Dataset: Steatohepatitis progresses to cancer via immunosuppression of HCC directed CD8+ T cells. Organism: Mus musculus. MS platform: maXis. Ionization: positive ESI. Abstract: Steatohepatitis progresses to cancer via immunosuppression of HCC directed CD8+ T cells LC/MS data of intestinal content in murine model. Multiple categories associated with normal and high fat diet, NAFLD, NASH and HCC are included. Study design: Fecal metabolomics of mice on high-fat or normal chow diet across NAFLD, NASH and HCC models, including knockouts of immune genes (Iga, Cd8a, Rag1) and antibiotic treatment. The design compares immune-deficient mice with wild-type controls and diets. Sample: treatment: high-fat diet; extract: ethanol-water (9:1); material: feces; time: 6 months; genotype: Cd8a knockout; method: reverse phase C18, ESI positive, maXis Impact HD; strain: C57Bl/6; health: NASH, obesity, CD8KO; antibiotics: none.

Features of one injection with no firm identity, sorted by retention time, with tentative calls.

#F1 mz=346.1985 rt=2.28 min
201.1254 999 C9H17N2O3+
244.1660 889 C11H22N3O3+
267.2080 667
187.1453 583 C9H19N2O2+
173.1320 539 C13H17+
215.1035 529 C9H15N2O4+
86.0966 509 C5H12N+
346.1976 474 C15H28N3O6+ (precursor)
247.1297 439 C10H19N2O5+ loss of C5H9NO
187.1084 406 C8H15N2O3+
229.1217 370
147.1129 283 C6H15N2O2+
130.0874 280 C6H12NO2+
215.1408 214 C10H19N2O3+
336.2090 192
231.1169 191
328.2137 187
204.1778 184
116.0694 175 C5H10NO2+
188.0729 173
128.1088 162
171.1158 158 C13H15+
329.1800 150
129.1024 149 C6H13N2O+
214.1210 144
143.1171 142 C7H15N2O+
183.1113 141
155.1161 137
142.1251 135
329.2142 135
335.7045 135
344.2078 131
84.0785 130
245.1717 120
132.0998 115
144.0814 114 C10H10N+
Best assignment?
C15H28N3O6+; most likely C15H27N3O6 as [M+H]+. No structure assigned. (p = 0.90)

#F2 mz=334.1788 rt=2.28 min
334.1783 999 C17H24N3O4+ (precursor)
201.1246 915 C9H17N2O3+
263.1393 827 C14H19N2O3+ loss of C3H5NO
86.0959 813 C5H12N+
332.2253 692
188.0728 547
233.1491 546
205.0974 535 C11H13N2O2+
215.1401 529 C10H19N2O3+
219.1368 431
173.1262 339
120.0801 323 C8H10N+
141.1017 315 C7H13N2O+
169.1006 265 C13H13+
146.0624 242
157.1348 235 C8H17N2O+
189.0754 224
187.1489 220 C14H19+
332.1741 191
116.0725 187
314.1807 184
132.1042 173
225.1040 173 C14H13N2O+
84.0437 169 C4H6NO+
229.1569 150
128.1073 149 C7H14NO+
197.1302 146 C10H17N2O2+
264.1453 143
185.1041 139
110.0713 138 C5H8N3+
118.0657 137 C8H8N+
147.1137 137 C6H15N2O2+
202.1260 134
187.1074 128 C8H15N2O3+
185.1293 118 C9H17N2O2+
315.6924 116
What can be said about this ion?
[M+H]+ of C17H23N3O4; a weak lead is Ala-Pro-Phe, CC(N)C(=O)N1CCCC1C(=O)NC(Cc1ccccc1)C(=O)O or something close to it. This scan alone may not settle the call. (p = 0.60).
Structure candidates for C17H23N3O4 [M+H]+, most likely first: Ala-Pro-Phe, CC(N)C(=O)N1CCCC1C(=O)NC(Cc1ccccc1)C(=O)O: 60%; none of these: 40%

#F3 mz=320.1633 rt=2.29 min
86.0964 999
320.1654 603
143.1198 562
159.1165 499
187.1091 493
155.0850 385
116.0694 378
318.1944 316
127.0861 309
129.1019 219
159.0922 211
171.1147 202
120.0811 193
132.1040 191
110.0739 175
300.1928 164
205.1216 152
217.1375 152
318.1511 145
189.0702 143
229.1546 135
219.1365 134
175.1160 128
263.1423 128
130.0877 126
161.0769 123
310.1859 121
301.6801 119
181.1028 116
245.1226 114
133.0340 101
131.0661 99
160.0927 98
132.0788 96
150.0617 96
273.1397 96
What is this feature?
Small ions: 130.0877 C6H12NO2+, 120.0811 C8H10N+, 116.0694 C5H10NO2+, 86.0964 C5H12N+.

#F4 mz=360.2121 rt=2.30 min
86.0955 999 C5H12N+
243.1366 815
360.2114 578 C16H30N3O6+ (precursor)
221.1299 527
120.0809 485 C8H10N+
229.1178 401 C10H17N2O4+
201.1257 398 C9H17N2O3+
228.1358 353 C10H18N3O3+
215.1411 321 C10H19N2O3+
197.1301 294 C10H17N2O2+
242.1473 260
247.1212 251
183.1127 211 C9H15N2O2+
143.1173 196 C7H15N2O+
229.1557 192 C11H21N2O3+
129.1035 186 C6H13N2O+
132.1012 180 C6H14NO2+
147.1142 180 C6H15N2O2+
249.1216 180
116.0722 168 C5H10NO2+
358.2034 161
118.0877 143 C5H12NO2+
140.1068 139 C8H14NO+
187.1458 121 C9H19N2O2+
225.1237 121 C11H17N2O3+
213.1599 120 C11H21N2O2+
102.0540 119 C4H8NO2+
248.1635 116 C15H22NO2+
215.1178 107 C13H15N2O+
230.1239 107
358.1670 107
175.1163 104
130.0887 102
343.1970 101
84.0450 98 C4H6NO+
200.1273 98 C10H18NO3+
Annotation?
C16H30N3O6+; most likely C16H29N3O6 as [M+H]+. No structure assigned. (p = 0.89)

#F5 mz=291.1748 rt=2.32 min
86.0953 999 C5H12N+
291.1774 712 C13H27N2O3S+ (precursor)
132.0843 637 C6H14NS+
256.1580 234
156.0752 222
84.0809 215 C5H10N+
215.1398 200 C10H19N2O3+ loss of C3H8S
244.1626 176
147.1173 163 C11H15+
143.1163 135
274.1620 133
129.1043 122
262.1521 122
238.1271 101 C13H20NOS+ loss of 2 H2O + NH3
130.0880 99 C6H12NO2+
229.1543 99 C11H21N2O3+ loss of C2H6S
134.0979 98 C9H12N+
110.0744 90
229.1301 90
133.0855 87
159.1163 87 C12H15+
218.1399 87
84.0416 85
175.1178 85
171.1098 83
238.1532 83
120.0813 80 C8H10N+
219.1357 80
239.1781 76 C13H23N2O2+ loss of H4OS
253.1318 76
288.1907 76
136.0757 73 C8H10NO+
199.1012 71
237.1309 69
289.1616 67
Which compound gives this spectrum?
Best ion formula, uncertain: C13H27N2O3S+. This scan alone may not settle the call. (p = 0.68)

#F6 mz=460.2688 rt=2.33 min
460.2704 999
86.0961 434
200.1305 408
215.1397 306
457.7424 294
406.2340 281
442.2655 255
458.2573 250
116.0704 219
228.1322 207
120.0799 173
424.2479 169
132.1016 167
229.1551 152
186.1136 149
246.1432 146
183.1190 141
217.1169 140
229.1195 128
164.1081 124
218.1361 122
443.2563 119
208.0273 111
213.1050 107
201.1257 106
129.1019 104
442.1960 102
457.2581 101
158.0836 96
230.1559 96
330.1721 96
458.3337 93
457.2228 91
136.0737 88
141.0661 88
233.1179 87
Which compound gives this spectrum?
Neutral losses: 2 H2O to 424.2479. Small ions: 116.0704 C5H10NO2+, 86.0961 C5H12N+.

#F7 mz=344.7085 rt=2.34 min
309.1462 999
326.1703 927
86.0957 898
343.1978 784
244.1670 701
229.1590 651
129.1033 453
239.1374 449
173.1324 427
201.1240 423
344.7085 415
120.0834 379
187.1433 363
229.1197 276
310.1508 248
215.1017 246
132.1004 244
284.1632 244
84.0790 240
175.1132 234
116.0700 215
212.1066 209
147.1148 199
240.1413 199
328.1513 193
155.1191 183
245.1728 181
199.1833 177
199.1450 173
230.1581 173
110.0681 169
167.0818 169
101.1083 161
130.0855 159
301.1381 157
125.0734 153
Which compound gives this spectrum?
Small ions: 116.0700 C5H10NO2+, 101.1083 C5H13N2+, 86.0957 C5H12N+.

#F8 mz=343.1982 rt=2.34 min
309.1471 999
86.0953 891 C5H12N+
343.2007 706 C15H27N4O5+ (precursor)
326.1765 659
229.1564 597 C11H21N2O3+
227.1755 518 C12H23N2O2+
244.1689 437
239.1411 426 C12H19N2O3+
116.0692 308
129.1030 305 C6H13N2O+
187.1418 301
267.1326 301 C13H19N2O4+ loss of C2H8N2O
84.0789 274
201.1261 242
120.0811 223 C8H10N+
136.0759 202 C8H10NO+
175.1236 200 C11H15N2+
341.2310 185
341.2096 184
199.1809 172 C11H23N2O+
147.1093 157
200.1391 156 C9H18N3O2+
184.1086 153 C8H14N3O2+
310.1466 137
143.1190 130 C7H15N2O+
237.1202 123 C7H17N4O5+
142.1221 116 C8H16NO+
173.1285 116 C8H17N2O2+
132.1033 111 C6H14NO2+
229.1215 103
217.1359 99 C13H17N2O+
209.1306 92 C11H17N2O2+
240.1301 92
247.1298 91 C10H19N2O5+ loss of C5H8N2
307.6684 90
141.0676 86 C6H9N2O2+
Annotation?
C15H27N4O5+; most likely C15H26N4O5 as [M+H]+. No structure assigned. This scan alone may not settle the call. (p = 0.89)

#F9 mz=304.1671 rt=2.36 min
304.1648 999 C16H22N3O3+ (precursor)
86.0951 927 C5H12N+
302.1751 783
159.0902 538
147.1157 530 C11H15+
130.0531 420
157.1353 356 C8H17N2O+
205.0987 356 C11H13N2O2+ loss of C5H9NO
120.0826 344
84.0432 314 C4H6NO+
285.1363 314
287.1407 310 C16H19N2O3+ loss of NH3
188.0731 291
136.0741 254
129.1026 235 C6H13N2O+
155.1199 208
239.1227 193
97.1013 185 C7H13+
142.0298 185
217.1307 182
114.0602 178
302.2408 178
102.0522 174
198.1127 174 C10H16NO3+
228.1361 174 C10H18N3O3+ loss of C6H4
206.0986 170 C15H12N+ loss of CH10N2O3
141.0696 166 C11H9+
231.1695 166
170.0654 163
235.1334 159 C14H19O3+ loss of C2H3N3
242.1774 159
251.1387 155 C13H19N2O3+ loss of C3H3N
132.0807 151 C9H10N+
165.0920 148 C10H13O2+
172.0625 148
240.0717 148
Identity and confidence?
[M+H]+ of C16H21N3O3; a weak lead is Val-trp, CC(C)C(N)C(=O)NC(Cc1c[nH]c2ccccc12)C(=O)O or something close to it. This scan alone may not settle the call. (p = 0.66).
Structure candidates for C16H21N3O3 [M+H]+, most likely first: Val-trp, CC(C)C(N)C(=O)NC(Cc1c[nH]c2ccccc12)C(=O)O: 17%; 2-(2-aminopentanoylamino)-3-(1H-indol-3-yl)propanoic acid, CCCC(N)C(=O)NC(Cc1c[nH]c2ccccc12)C(=O)O: 14%; tryptophylvaline, CC(C)C(NC(=O)C(N)Cc1c[nH]c2ccccc12)C(=O)O: 6%; none of these: 63%

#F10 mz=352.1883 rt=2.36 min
123.0557 999 C6H7N2O+
236.1406 452 C12H18N3O2+
136.0766 307 C8H10NO+
86.0947 289
120.0820 185 C8H10N+
207.1143 181 C11H15N2O2+
129.1022 168 C6H13N2O+
352.1926 156
235.1089 149 C12H15N2O3+
132.0999 116
208.1432 106 C11H18N3O+
350.1461 104
350.1741 104
350.2151 100
245.1019 99
124.0585 99
193.0986 95 C10H13N2O2+
116.0702 73 C5H10NO2+
342.2205 66
237.1443 65
175.1223 64 C11H15N2+
191.0831 62 C10H11N2O2+
84.0813 60 C5H10N+
304.1155 53
201.1279 52 C14H17O+
219.1378 51 C14H19O2+
273.1886 51
219.0821 49 C16H11O+
84.0423 46
261.1614 44 C15H21N2O2+ loss of C2H5NO3
221.0975 44 C16H13O+
143.0822 43 C6H11N2O2+
272.1750 42 C16H22N3O+ loss of CH4O4
137.0770 41
159.0881 41
308.1982 41 C16H26N3O3+ loss of CO2
Which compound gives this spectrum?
Best ion formula, uncertain: C17H26N3O5+. (p = 0.59)

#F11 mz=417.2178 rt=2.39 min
417.2157 999 C21H29N4O5+ (precursor)
270.1436 381 C12H20N3O4+
173.0931 348 C7H13N2O3+
86.0947 327
120.0808 207 C8H10N+
116.0716 197 C5H10NO2+
155.0817 174 C7H11N2O2+
302.1518 156 C16H20N3O3+
415.2562 152
217.1348 146 C13H17N2O+
173.1293 138 C8H17N2O2+
129.1027 130 C6H13N2O+
245.1299 128 C14H17N2O2+
185.1260 113
132.1004 105
185.0954 105 C13H13O+
157.1351 91 C8H17N2O+
199.1071 78 C9H15N2O3+
229.1213 78
298.1795 74
337.1977 72
84.0778 69
136.0736 67
401.2076 67
155.1175 63 C8H15N2O+
247.1311 62
415.1846 61
197.1301 60 C10H17N2O2+
399.1651 60
228.1333 60 C10H18N3O3+
183.1089 59 C4H15N4O4+
223.1583 59
187.1499 56 C14H19+
213.1630 55 C16H21+
197.1059 54
209.1310 54 C16H17+
Annotation?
[M+H]+ of C21H28N4O5; a weak lead is NC(Cc1ccccc1)C(=O)N1CCCC1C(=O)NCC(=O)N1CCCC1C(=O)O or something close to it. (p = 0.68).
Structure candidates for C21H28N4O5 [M+H]+, most likely first: NC(Cc1ccccc1)C(=O)N1CCCC1C(=O)NCC(=O)N1CCCC1C(=O)O: 68%; none of these: 32%

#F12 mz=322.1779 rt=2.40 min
86.0961 999 C5H12N+
322.1797 938 C16H24N3O4+ (precursor)
120.0811 639 C8H10N+
166.0898 453
129.1030 331 C6H13N2O+
177.1010 310 C10H13N2O+
116.0704 293 C5H10NO2+
104.0526 287
223.1069 287 C11H15N2O3+ loss of C5H9NO
205.0993 263 C11H13N2O2+
110.0680 255
189.1251 215 C8H17N2O3+
294.1764 213
147.1127 192 C6H15N2O2+
303.1425 192
146.0969 173 C10H12N+
276.1553 156
84.0796 148 C5H10N+
84.0424 145
151.1265 133
258.1438 126 C11H20N3O4+ loss of C5H4
320.2151 120
113.0705 118 C5H9N2O+
132.0802 114 C9H10N+
234.2188 114
244.1656 114
114.0555 110 C5H8NO2+
125.1042 110
320.1108 110
130.0651 107 C9H8N+
301.1590 107
121.0850 105
159.1013 105 C8H15O3+
175.0729 103 C6H11N2O4+
288.1887 101
226.1542 99 C11H20N3O2+ loss of C5H4O2
What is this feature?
Best ion formula, uncertain: C16H24N3O4+. (p = 0.67).
Structure candidates for C16H23N3O4 [M+H]+, most likely first: CC(C)CC(NC(N)=O)C(=O)NC(Cc1ccccc1)C(=O)O (in silico): 8%; 2-[2-(carbamoylamino)hexanoylamino]-3-phenylpropanoic acid, CCCCC(NC(N)=O)C(=O)NC(Cc1ccccc1)C(=O)O: 4%; none of these: 88%

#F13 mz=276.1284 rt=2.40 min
120.0833 999
86.0944 887
259.0986 822 C12H19O4S+ loss of NH3
163.0767 660 C10H11O2+
276.1294 625 C12H22NO4S+ (precursor)
135.0807 567 C9H11O+
181.0863 544 C10H13O3+ loss of C2H9NOS
121.0648 297 C8H9O+
132.1043 297
184.0984 266 C9H14NO3+ loss of C3H8OS
261.1521 251
136.0754 235
241.1077 228
179.1062 216 C11H15O2+ loss of CH7NO2S
153.0929 208
116.0722 204
205.1002 193
219.1360 193
267.1556 193
93.0690 181 C7H9+
230.1013 181
177.1064 177
220.1072 177
233.1567 177
232.1465 166
191.1102 162 C9H19O2S+ loss of C3H3NO2
147.1198 154 C8H19S+
199.1460 154
263.8342 154
186.0237 150
182.0876 147
235.1262 147
84.0446 139
244.1118 139
84.0776 135
260.1017 135
Identity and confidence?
Best ion formula, uncertain: C12H22NO4S+. This scan alone may not settle the call. (p = 0.90)

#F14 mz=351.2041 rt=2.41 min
123.0557 999 C6H7N2O+
236.1392 718 C12H18N3O2+
351.2047 511 C17H27N4O4+ (precursor)
86.0953 228 C5H12N+
136.0768 206 C8H10NO+
208.1461 119
120.0813 116 C8H10N+
124.0578 107
349.2010 86
116.0724 83 C5H10NO2+
237.1372 82
129.1032 75 C6H13N2O+
166.0880 69 C9H12NO2+
229.1528 68
159.1128 60 C7H15N2O2+
132.1024 56 C6H14NO2+
193.0974 55 C10H13N2O2+
187.1087 54 C8H15N2O3+
221.0898 51
261.1607 49 C15H21N2O2+ loss of C2H6N2O2
207.1128 47 C11H15N2O2+
237.0841 41
233.1617 39
254.1526 38
309.1933 33
84.0810 32
102.0535 32
130.0878 32
235.1090 32
251.1498 31
104.0509 30
What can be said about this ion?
Best ion formula, uncertain: C17H27N4O4+. (p = 0.54)

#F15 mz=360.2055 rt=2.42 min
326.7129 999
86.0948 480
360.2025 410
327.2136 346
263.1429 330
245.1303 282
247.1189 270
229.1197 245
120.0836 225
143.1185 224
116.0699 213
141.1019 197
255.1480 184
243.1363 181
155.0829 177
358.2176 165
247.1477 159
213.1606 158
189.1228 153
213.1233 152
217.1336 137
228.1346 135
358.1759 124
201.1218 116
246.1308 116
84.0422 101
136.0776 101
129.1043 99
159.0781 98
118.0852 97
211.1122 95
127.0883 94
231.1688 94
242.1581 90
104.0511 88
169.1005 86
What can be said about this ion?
Small ions: 127.0883 C6H11N2O+, 118.0852 C5H12NO2+, 116.0699 C5H10NO2+.

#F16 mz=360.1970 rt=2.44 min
86.0958 999 C5H12N+
360.1957 858 C16H30N3O4S+ (precursor)
326.7150 702
116.0709 510 C5H10NO2+
245.1309 374
247.1258 371 C14H19N2S+
120.0802 359 C8H10N+
143.1179 340 C7H15N2O+
189.1248 293 C8H17N2O3+
229.1572 242
200.1398 238 C9H18N3O2+
263.1392 204 C14H19N2O3+ loss of C2H11NOS
185.1638 198 C10H21N2O+
327.2156 193
171.1171 192 C13H15+
228.1331 187 C10H18N3O3+
229.1131 187
129.1017 182 C6H13N2O+
201.1278 177 C14H17O+
173.1269 155
358.1989 146
190.1261 141
159.0900 138
155.0878 137 C9H15S+
158.0911 137
175.1193 137
217.1339 134 C13H17N2O+
213.1605 129 C11H21N2O2+
141.1026 126 C7H13N2O+
118.0856 123 C5H12NO2+
169.1017 122 C13H13+
147.1130 120 C6H15N2O2+
127.0875 110 C6H11N2O+
187.1083 108 C8H15N2O3+
223.1024 107
228.1775 105 C13H26NS+
Best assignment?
Best ion formula, uncertain: C16H30N3O4S+. The call may need more than this one scan. (p = 0.58)
